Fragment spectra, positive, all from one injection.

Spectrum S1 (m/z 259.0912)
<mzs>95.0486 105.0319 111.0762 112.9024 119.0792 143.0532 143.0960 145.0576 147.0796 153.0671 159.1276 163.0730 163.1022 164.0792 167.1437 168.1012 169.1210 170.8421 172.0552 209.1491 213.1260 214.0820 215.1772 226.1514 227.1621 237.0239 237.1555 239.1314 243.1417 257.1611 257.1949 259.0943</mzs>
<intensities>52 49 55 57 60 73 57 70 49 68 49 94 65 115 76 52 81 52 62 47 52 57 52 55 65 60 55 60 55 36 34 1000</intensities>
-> Composition C13H16NaO4+; not identified further. Another ion of the same compound would help confirm this. Elutes at 4.2 min.

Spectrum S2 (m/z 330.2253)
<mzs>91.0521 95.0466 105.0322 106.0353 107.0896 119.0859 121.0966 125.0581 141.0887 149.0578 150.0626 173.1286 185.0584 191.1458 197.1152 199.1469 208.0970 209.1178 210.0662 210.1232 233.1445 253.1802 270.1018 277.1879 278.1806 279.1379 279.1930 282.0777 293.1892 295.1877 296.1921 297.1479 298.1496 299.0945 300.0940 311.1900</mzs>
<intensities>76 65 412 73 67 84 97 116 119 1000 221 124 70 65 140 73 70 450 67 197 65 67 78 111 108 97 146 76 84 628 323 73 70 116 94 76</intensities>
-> Losses from the precursor: H2O + NH3 to 295.1877. Tentative composition C17H32NO5+. This scan alone may not settle the call. (p = 0.76). Elutes at 3.8 min.

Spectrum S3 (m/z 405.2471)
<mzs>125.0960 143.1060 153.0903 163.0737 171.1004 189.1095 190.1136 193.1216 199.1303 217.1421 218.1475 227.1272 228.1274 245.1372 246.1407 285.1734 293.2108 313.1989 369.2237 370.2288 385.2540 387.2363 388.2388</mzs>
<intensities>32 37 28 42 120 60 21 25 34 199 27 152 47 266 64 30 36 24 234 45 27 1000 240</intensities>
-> Losses from the precursor: H2O to 387.2363, 2 H2O to 369.2237. Tentative composition C20H37O8+. Elutes at 4.1 min.

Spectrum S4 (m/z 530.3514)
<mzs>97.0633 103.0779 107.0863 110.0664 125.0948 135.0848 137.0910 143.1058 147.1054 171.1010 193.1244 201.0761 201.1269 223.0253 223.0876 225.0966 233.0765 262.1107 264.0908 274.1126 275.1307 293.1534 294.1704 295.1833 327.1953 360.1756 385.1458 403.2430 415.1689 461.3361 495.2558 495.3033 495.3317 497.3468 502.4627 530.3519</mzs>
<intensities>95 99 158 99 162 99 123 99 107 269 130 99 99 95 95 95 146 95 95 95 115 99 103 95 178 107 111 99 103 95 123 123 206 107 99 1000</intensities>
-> Tentative composition C24H52NO11+. This spectrum alone may not be enough to confirm it. Elutes at 4.0 min.

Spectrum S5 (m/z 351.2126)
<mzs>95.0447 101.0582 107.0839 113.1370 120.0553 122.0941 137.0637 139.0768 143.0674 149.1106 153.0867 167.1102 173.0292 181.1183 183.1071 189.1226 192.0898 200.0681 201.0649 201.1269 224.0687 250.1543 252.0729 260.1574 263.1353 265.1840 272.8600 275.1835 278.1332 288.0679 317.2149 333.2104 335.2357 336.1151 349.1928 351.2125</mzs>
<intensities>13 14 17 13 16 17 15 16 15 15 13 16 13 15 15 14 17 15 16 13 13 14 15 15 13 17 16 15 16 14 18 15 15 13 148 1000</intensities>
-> Composition C18H32NaO5+; not identified further. Another ion of the same compound would help confirm this. Elutes at 3.7 min.

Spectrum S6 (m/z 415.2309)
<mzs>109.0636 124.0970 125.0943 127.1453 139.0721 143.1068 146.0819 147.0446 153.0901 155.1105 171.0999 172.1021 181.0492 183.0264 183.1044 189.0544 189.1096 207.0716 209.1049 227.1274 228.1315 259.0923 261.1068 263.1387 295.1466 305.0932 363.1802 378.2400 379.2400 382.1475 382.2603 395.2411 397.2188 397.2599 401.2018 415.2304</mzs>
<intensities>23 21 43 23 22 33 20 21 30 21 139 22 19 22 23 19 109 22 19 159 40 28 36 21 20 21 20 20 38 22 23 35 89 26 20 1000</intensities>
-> Losses from the precursor: H2O to 397.2188. Tentative composition C21H35O8+. Another ion of the same compound would help confirm this. (p = 0.82). Elutes at 4.2 min.

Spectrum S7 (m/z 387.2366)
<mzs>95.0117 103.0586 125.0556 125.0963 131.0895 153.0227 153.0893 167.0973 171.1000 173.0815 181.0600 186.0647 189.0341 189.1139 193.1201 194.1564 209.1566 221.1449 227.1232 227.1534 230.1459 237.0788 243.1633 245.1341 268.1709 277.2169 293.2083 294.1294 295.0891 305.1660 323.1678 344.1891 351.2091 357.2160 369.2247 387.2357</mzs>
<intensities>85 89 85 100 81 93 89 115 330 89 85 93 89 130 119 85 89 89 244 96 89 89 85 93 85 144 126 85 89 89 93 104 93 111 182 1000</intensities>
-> Losses from the precursor: H2O to 369.2247. Composition C20H35O7+; not identified further. Another ion of the same compound would help confirm this. Elutes at 4.1 min.

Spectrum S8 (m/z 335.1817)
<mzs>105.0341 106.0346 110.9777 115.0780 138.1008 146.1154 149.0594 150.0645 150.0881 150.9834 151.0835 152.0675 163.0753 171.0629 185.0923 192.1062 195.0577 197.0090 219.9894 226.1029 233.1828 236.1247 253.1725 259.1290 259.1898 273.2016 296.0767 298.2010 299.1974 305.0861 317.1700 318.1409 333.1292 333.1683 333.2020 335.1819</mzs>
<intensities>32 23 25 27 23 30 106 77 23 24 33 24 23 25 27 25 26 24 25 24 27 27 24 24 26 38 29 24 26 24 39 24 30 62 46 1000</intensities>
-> Losses from the precursor: H2O to 317.1700. Tentative composition C17H28NaO5+. Another ion of the same compound would help confirm this. Elutes at 3.8 min.

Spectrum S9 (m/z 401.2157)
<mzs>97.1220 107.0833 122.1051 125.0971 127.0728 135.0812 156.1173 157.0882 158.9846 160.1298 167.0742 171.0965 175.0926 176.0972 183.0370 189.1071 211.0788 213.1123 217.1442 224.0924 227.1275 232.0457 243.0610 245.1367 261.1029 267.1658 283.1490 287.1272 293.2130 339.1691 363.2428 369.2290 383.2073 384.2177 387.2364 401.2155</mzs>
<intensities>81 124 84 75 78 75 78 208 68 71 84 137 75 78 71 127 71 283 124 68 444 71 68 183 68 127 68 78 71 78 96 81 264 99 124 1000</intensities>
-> Tentative composition C20H33O8+. This scan alone may not settle the call. Elutes at 4.1 min.

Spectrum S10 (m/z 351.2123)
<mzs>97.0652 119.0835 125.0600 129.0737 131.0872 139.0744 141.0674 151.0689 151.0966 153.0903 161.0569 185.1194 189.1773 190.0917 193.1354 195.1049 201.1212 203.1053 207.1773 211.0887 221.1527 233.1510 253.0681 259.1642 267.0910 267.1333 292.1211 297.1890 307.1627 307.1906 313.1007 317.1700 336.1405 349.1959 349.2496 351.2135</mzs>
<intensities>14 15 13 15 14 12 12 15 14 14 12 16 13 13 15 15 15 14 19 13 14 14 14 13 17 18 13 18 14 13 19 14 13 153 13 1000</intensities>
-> Composition C18H32NaO5+; not identified further. Another ion of the same compound would help confirm this. Elutes at 3.7 min.

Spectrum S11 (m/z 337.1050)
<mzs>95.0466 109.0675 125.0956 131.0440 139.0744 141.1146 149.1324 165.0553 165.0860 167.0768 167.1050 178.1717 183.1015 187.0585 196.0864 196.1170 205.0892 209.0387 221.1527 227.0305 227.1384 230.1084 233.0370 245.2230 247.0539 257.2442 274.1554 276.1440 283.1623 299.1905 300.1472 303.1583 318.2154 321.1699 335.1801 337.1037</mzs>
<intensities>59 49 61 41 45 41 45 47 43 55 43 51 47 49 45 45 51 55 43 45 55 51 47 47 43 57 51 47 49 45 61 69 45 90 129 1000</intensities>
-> Tentative composition C18H18NaO5+. Another ion of the same compound would help confirm this. Elutes at 4.2 min.

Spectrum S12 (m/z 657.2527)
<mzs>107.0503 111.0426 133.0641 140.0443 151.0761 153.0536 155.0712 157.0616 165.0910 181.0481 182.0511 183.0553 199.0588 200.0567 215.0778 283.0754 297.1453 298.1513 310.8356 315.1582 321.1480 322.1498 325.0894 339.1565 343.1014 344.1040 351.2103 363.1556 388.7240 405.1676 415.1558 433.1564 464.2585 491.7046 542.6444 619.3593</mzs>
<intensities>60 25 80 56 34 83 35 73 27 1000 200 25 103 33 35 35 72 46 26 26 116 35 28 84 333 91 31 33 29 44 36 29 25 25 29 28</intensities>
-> Peaks explained: 343.1014 C15H19O9+, 321.1480 C21H21O3+, 199.0588 C9H11O5+, 181.0481 C9H9O4+. Ion C34H41O13+, likely [M+H]+ of C34H40O13; structure open. (p = 0.77). Elutes at 3.6 min.
Structure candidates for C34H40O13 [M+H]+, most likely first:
- COc1cc(C(=O)OCC2OC(OC(CCc3ccc(O)cc3)CC(=O)CCc3ccc(O)cc3)C(O)C(O)C2O)cc(OC)c1O (in silico) 12%
- other 88%

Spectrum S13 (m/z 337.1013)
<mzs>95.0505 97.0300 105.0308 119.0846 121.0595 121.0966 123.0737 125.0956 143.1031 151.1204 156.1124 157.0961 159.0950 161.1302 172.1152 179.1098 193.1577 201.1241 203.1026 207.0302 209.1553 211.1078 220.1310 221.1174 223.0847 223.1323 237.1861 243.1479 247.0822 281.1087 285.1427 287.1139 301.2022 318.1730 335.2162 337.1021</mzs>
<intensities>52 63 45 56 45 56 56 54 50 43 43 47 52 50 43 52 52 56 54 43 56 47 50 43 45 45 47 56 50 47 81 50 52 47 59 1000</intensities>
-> Tentative composition C18H18NaO5+. Another ion of the same compound would help confirm this. Elutes at 4.2 min.

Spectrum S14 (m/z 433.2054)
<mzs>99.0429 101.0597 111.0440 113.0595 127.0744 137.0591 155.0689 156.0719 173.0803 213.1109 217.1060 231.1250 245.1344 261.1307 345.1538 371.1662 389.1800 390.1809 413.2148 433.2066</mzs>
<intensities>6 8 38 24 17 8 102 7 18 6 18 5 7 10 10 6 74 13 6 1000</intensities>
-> Peaks explained: 389.1800 C18H29O9+, 217.1060 C10H17O5+, 173.0803 C8H13O4+, 155.0689 C8H11O3+, 113.0595 C6H9O2+, 111.0440 C6H7O2+. Ion C20H33O10+, likely [M+H]+ of C20H32O10; structure open. (p = 0.73). Elutes at 4.0 min.
Structure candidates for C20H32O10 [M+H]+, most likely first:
- 1,4,7,14,17,20-hexaoxacyclohexacosane-8,13,21,26-tetrone, O=C1CCCCC(=O)OCCOCCOC(=O)CCCCC(=O)OCCOCCO1 49%
- other 51%

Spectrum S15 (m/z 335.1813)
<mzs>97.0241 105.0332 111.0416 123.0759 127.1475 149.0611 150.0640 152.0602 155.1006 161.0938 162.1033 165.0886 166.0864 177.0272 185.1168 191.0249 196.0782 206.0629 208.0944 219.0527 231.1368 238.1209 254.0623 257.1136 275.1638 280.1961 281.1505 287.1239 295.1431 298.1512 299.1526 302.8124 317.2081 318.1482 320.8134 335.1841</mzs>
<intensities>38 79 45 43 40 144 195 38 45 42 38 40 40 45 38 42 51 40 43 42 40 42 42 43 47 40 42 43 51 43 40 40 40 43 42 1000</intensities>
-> Losses from the precursor: 3 H2O to 281.1505. Tentative composition C17H28NaO5+. Another ion of the same compound would help confirm this. (p = 0.75). Elutes at 3.8 min.

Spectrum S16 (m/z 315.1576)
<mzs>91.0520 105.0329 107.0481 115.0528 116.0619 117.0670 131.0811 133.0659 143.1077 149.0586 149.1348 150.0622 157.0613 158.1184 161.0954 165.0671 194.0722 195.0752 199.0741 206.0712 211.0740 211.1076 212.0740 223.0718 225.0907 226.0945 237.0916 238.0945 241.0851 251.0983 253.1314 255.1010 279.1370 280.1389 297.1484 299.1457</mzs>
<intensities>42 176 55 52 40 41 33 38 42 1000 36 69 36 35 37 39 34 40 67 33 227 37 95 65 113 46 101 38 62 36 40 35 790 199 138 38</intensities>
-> Losses from the precursor: H2O to 297.1484, 2 H2O to 279.1370. Fragment formulas: 279.1370 C19H19O2+, 149.0586 C9H9O2+. Ion C19H23O4+, likely [M+H]+ of C19H22O4; structure open. (p = 0.83). Elutes at 3.4 min.

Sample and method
Organism or sample type: Homo sapiens
Instrument: maXis
Material: skin swab
Project: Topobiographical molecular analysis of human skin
